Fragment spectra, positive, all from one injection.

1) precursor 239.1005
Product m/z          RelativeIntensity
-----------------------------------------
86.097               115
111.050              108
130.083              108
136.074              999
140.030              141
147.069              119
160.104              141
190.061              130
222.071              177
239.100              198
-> Tentatively Gly-Tyr, NCC(=O)NC(Cc1ccc(O)cc1)C(=O)O or a related isomer (C11H14N2O4, [M+H]+). Likely class: Carboxylic acids and derivatives. A better scan would help confirm this. (p = 0.52). Eluted at 0.9 min.
Structure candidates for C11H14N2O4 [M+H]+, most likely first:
  Gly-Tyr, NCC(=O)NC(Cc1ccc(O)cc1)C(=O)O, p=0.52
  none of these, p=0.48
Peak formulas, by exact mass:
  m/z 86.097 C5H12N+
  m/z 136.074 C8H10NO+
  m/z 239.100 C11H15N2O4+ precursor

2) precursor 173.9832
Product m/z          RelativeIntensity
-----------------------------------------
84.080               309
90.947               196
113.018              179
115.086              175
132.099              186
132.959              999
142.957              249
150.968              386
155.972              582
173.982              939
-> Mass differences fit H2O to 155.972. Eluted at 0.8 min.

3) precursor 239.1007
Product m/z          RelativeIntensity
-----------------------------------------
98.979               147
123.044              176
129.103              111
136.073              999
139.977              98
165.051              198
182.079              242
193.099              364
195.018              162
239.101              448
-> Tentatively Gly-Tyr, NCC(=O)NC(Cc1ccc(O)cc1)C(=O)O or a related isomer (C11H14N2O4, [M+H]+). Likely class: Carboxylic acids and derivatives. (p = 0.58). Eluted at 0.9 min.
Structure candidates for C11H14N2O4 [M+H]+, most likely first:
  Gly-Tyr, NCC(=O)NC(Cc1ccc(O)cc1)C(=O)O, p=0.58
  none of these, p=0.42
Peak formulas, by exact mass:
  m/z 123.044 C7H7O2+
  m/z 136.073 C8H10NO+
  m/z 182.079 C9H12NO3+ (loss of C2H3NO)
  m/z 239.101 C11H15N2O4+ precursor

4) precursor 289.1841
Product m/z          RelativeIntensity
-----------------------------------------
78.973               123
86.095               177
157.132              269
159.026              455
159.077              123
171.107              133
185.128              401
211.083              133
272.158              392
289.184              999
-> Mass differences fit NH3 to 272.158. Fragments with one fitting formula: 86.095 C5H12N+. Often a marker: 86.095 (leucine or isoleucine immonium); isomers are possible. Eluted at 1.0 min.

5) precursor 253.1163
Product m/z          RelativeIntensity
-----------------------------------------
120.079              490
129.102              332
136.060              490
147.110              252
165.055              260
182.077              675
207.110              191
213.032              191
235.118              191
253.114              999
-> Tentative composition C12H17N2O4+. A better scan would help confirm this. Eluted at 1.0 min.

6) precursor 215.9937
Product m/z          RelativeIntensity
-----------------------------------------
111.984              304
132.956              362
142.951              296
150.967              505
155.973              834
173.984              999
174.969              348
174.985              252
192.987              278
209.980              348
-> Likely inorganic or metal-containing ion. A better scan would help confirm this. (p = 0.78). Eluted at 0.9 min.

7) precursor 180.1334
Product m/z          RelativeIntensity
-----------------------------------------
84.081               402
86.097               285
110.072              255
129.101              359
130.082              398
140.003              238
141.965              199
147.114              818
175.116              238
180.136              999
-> No confident match or formula. Eluted at 0.9 min.

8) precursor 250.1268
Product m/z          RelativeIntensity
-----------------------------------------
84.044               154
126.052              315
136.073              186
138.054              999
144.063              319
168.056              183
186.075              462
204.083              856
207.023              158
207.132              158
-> Tentative composition C10H20NO6+. Eluted at 0.9 min.

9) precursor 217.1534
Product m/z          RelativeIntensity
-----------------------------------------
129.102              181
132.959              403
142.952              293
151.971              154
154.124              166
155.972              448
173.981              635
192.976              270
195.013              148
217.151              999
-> The ion is C10H21N2O3+. A better scan would help confirm this. Much of the strong signal is not assigned to this ion. Eluted at 0.8 min.

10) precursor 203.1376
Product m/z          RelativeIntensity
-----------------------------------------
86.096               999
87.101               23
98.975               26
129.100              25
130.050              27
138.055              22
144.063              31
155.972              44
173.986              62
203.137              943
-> Ion C9H19N2O3+, likely [M+H]+ of C9H18N2O3; structure open. A better scan would help confirm this. (p = 0.73). Eluted at 0.9 min.
Peak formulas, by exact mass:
  m/z 86.096 C5H12N+
  m/z 203.137 C9H19N2O3+ precursor

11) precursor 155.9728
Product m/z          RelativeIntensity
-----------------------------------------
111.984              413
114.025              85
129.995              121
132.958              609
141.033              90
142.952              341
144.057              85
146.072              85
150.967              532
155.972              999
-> Likely inorganic or metal-containing ion. (p = 0.80). Eluted at 0.9 min.

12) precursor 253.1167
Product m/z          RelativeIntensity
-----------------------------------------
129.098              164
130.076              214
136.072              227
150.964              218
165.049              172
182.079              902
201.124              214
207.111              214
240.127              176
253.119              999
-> Tentative composition C12H17N2O4+. (p = 0.58). Eluted at 1.0 min.
Structure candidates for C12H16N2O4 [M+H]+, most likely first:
  CC(N)C(=O)NC(Cc1ccc(O)cc1)C(=O)O, p=0.21
  H-Beta-Ala-Tyr-OH, NCCC(=O)NC(Cc1ccc(O)cc1)C(=O)O, p=0.10
  CC(N)C(=O)NC(Cc1cccc(O)c1)C(=O)O, p=0.05
  none of these, p=0.64
Peak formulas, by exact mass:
  m/z 182.079 C9H12NO3+ (loss of C3H5NO)
  m/z 207.111 C11H15N2O2+ (loss of CH2O2)
  m/z 253.119 C12H17N2O4+ precursor

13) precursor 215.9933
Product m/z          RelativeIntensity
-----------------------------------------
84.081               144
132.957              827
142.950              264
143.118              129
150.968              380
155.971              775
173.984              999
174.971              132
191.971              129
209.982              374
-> Likely inorganic or metal-containing ion. A better scan would help confirm this. (p = 0.78). Eluted at 0.9 min.

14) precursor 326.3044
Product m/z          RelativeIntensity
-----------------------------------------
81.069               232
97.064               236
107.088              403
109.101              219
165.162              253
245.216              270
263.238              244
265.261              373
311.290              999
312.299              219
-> Tentative composition C20H40NO2+. Much of the strong signal is not assigned to this ion. Eluted at 0.9 min.

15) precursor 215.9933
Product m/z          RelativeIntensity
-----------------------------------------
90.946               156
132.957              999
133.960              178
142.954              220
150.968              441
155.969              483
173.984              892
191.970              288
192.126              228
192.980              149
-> Likely inorganic or metal-containing ion. A better scan would help confirm this. (p = 0.78). Eluted at 0.9 min.

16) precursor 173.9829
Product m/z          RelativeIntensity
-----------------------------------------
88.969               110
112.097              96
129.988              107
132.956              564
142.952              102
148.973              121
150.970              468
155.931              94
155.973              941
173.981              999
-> Likely inorganic or metal-containing ion. (p = 0.80). Eluted at 1.0 min.

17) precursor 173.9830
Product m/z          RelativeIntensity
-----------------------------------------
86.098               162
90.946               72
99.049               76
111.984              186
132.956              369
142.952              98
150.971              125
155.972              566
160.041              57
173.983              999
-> Tentative composition C5H4NO4S+. A better scan would help confirm this. Eluted at 1.0 min.

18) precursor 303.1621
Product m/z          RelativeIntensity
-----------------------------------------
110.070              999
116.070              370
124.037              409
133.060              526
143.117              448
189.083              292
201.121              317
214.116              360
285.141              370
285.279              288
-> Fragments with one fitting formula: 116.070 C5H10NO2+. Eluted at 0.9 min.

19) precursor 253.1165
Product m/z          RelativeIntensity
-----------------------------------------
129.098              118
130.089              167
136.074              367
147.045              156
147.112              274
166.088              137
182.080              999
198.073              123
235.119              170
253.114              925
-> Tentative composition C12H17N2O4+. (p = 0.59). Eluted at 1.0 min.
Structure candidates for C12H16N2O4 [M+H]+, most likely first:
  CC(N)C(=O)NC(Cc1ccc(O)cc1)C(=O)O, p=0.30
  H-Beta-Ala-Tyr-OH, NCCC(=O)NC(Cc1ccc(O)cc1)C(=O)O, p=0.08
  none of these, p=0.62
Peak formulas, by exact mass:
  m/z 136.074 C8H10NO+
  m/z 182.080 C9H12NO3+ (loss of C3H5NO)
  m/z 198.073 C9H12NO4+ (loss of C3H5N)
  m/z 253.114 C12H17N2O4+ precursor

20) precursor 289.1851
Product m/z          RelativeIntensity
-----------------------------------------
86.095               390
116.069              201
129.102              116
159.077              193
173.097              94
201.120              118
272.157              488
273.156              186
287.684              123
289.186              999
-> Tentative composition C12H25N4O4+. Likely class: Carboxylic acids and derivatives. (p = 0.59). Eluted at 0.8 min.
Peak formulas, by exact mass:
  m/z 86.095 C5H12N+
  m/z 116.069 C5H10NO2+
  m/z 129.102 C6H13N2O+
  m/z 159.077 C6H11N2O3+
  m/z 201.120 C9H17N2O3+ (loss of C3H8N2O)
  m/z 272.157 C12H22N3O4+ (loss of NH3)
  m/z 273.156 C11H21N4O4+ (loss of CH4)
  m/z 289.186 C12H25N4O4+ precursor

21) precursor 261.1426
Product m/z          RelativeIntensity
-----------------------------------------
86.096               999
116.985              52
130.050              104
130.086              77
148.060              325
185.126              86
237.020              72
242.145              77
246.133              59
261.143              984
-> Ion C11H21N2O5+, likely [M+H]+ of C11H20N2O5; structure open. Likely class: Carboxylic acids and derivatives. (p = 0.90). Eluted at 0.9 min.
Peak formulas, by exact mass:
  m/z 86.096 C5H12N+
  m/z 130.050 C5H8NO3+
  m/z 130.086 C6H12NO2+
  m/z 148.060 C5H10NO4+
  m/z 185.126 C9H17N2O2+ (loss of C2H4O3)
  m/z 261.143 C11H21N2O5+ precursor

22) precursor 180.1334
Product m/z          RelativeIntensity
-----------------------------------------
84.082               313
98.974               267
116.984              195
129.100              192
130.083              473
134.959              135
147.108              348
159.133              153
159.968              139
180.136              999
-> Unassigned. Eluted at 0.9 min.

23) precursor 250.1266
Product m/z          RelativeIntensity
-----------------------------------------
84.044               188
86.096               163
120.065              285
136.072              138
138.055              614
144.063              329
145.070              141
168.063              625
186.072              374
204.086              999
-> Ion C10H20NO6+, likely [M+H]+ of C10H19NO6; structure open. A better scan would help confirm this. (p = 0.73). Eluted at 0.9 min.
Structure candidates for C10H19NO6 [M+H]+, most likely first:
  CCOC1OC(CO)C(O)C(O)C1NC(C)=O, p=0.17
  COC1OC(CO)C(O)C(OC)C1NC(C)=O, p=0.16
  none of these, p=0.67
Peak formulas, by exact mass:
  m/z 84.044 C4H6NO+
  m/z 86.096 C5H12N+
  m/z 120.065 C4H10NO3+
  m/z 138.055 C7H8NO2+
  m/z 144.063 C6H10NO3+
  m/z 168.063 C8H10NO3+ (loss of C2H10O3)
  m/z 204.086 C8H14NO5+ (loss of C2H6O)

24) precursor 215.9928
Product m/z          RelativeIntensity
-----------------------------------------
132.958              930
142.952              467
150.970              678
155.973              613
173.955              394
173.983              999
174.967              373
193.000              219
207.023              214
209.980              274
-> Likely inorganic or metal-containing ion. A better scan would help confirm this. (p = 0.77). Eluted at 0.9 min.

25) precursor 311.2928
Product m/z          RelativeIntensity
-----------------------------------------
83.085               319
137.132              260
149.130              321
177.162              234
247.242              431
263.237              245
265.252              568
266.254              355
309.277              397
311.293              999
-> Ion C20H39O2+, likely [M+H]+ of C20H38O2; structure open. Eluted at 1.0 min.

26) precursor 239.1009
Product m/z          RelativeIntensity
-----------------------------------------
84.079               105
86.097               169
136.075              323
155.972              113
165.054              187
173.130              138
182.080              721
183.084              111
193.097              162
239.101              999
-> Tentatively Gly-Tyr, NCC(=O)NC(Cc1ccc(O)cc1)C(=O)O or a related isomer (C11H14N2O4, [M+H]+). Likely class: Carboxylic acids and derivatives. (p = 0.58). Eluted at 1.0 min.
Structure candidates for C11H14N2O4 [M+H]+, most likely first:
  Gly-Tyr, NCC(=O)NC(Cc1ccc(O)cc1)C(=O)O, p=0.58
  NCC(=O)NC(Cc1cccc(O)c1)C(=O)O (in silico), p=0.05
  NC(C=O)NC(Cc1ccc(O)cc1)C(=O)O, p=0.05
  none of these, p=0.32
Peak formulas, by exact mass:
  m/z 84.079 C5H10N+
  m/z 86.097 C5H12N+
  m/z 136.075 C8H10NO+
  m/z 165.054 C9H9O3+ (loss of C2H6N2O)
  m/z 182.080 C9H12NO3+ (loss of C2H3NO)
  m/z 193.097 C10H13N2O2+ (loss of CH2O2)
  m/z 239.101 C11H15N2O4+ precursor

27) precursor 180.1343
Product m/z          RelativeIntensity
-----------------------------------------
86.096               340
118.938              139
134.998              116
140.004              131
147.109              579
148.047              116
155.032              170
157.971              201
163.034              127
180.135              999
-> Fragments with one fitting formula: 86.096 C5H12N+. Often a marker: 86.096 (leucine or isoleucine immonium); isomers are possible. Eluted at 0.8 min.

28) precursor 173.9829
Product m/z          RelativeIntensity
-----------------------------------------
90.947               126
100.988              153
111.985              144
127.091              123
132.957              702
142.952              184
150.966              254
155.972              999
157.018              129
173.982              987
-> Mass differences fit H2O to 155.972. Candidate ion formulas, none certain: C5H4NO4S+ (41% of fragment height). Top candidate: [M+H]+ of C5H3NO4S. Assuming C5H4NO4S+: assigned ions: 132.957 C3HO4S+, 111.985 C4H2NOS+, 100.988 C3HO4+. Eluted at 1.0 min.

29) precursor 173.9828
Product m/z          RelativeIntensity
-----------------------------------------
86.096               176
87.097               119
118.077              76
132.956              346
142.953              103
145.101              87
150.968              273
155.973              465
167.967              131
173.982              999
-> Mass differences fit H2O to 155.973. Eluted at 1.0 min.

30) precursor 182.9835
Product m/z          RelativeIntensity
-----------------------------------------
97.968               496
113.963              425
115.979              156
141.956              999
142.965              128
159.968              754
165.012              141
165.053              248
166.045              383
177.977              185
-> Likely inorganic or metal-containing ion. (p = 0.80). Eluted at 0.9 min.

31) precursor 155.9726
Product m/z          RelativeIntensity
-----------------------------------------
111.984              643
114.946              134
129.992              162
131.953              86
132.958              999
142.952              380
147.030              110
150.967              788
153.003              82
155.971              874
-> Likely inorganic or metal-containing ion. (p = 0.80). Eluted at 0.9 min.

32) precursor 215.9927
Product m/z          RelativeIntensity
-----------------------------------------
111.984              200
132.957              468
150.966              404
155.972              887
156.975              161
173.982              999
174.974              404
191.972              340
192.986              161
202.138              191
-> Likely inorganic or metal-containing ion. (p = 0.80). Eluted at 1.0 min.

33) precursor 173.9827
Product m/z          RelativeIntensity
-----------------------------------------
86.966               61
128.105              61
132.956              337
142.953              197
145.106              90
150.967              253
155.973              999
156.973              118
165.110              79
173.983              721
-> Tentative composition C5H4NO4S+. A better scan would help confirm this. (p = 0.61). Eluted at 1.0 min.

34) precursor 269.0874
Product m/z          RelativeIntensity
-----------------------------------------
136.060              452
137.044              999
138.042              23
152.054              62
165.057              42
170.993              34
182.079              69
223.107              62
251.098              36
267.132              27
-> Tentatively Inosine, O=c1nc[nH]c2c1ncn2C1OC(CO)C(O)C1O (C10H12N4O5, [M+H]+). Likely class: Purine nucleosides. (p = 0.65). Eluted at 0.9 min.
Structure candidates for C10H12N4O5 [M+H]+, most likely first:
  Inosine, O=c1nc[nH]c2c1ncn2C1OC(CO)C(O)C1O, p=0.65
  Allopurinol riboside, OCC1OC(n2ncc3c(O)ncnc32)C(O)C1O, p=0.15
  none of these, p=0.20
Peak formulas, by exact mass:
  m/z 136.060 C4H10NO4+
  m/z 137.044 C5H5N4O+
  m/z 152.054 C4H10NO5+
  m/z 182.079 C9H12NO3+ (loss of CHN3O2)

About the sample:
Source: Mus musculus
Acquired on: maXis
Preparation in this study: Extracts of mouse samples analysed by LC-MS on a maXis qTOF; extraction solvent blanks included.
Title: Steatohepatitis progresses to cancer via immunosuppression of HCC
